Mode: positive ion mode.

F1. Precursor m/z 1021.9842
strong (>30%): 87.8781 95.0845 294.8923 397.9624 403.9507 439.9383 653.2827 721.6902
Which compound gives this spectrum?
Best ion formula, uncertain: C64H129N2O6+. This ion alone may not settle the call. Some main peaks are unassigned, so the spectrum may be mixed.

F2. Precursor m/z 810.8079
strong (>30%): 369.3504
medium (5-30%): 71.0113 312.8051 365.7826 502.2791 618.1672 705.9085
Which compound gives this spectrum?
Best ion formula, uncertain: C55H104NO2+. (p = 0.70).
Peaks: 369.3504: C27H45+
Structure candidates for C55H100O2 [M+NH4]+, most likely first: CCCCCCCCCCCCCCCCCCCCCCCCCCCC(=O)OC1CCC2(C)C(=CCC3C2CCC2(C)C(C(C)CCCC(C)C)CCC32)C1 (0.43) | CCCCCCCCCCCCCCCCCCCCCCCCCC(=O)OC1CCC2(C)C(=CCC3C2CCC2(C)C(C(C)CCC(CC)C(C)C)CCC32)C1 (0.03) | none of these (0.54)

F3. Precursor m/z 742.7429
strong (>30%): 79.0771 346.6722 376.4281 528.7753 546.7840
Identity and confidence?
Best ion formula, uncertain: C50H96NO2+. Some main peaks are unassigned, so the spectrum may be mixed.

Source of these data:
Organism or sample type: Homo sapiens
Mass spectrometer: Thermo Q Exactive Orbitrap
Run details: genotype: THEM6 overexpression; extract: butanol-methanol 1:1; material: prostate cancer cells; strain: CWR22res; condition: CWR22res_T6_OE; chromatography: Reversed phase; Acquity CSH C18 (100 x 2.1mm, 1.7um)
Dataset: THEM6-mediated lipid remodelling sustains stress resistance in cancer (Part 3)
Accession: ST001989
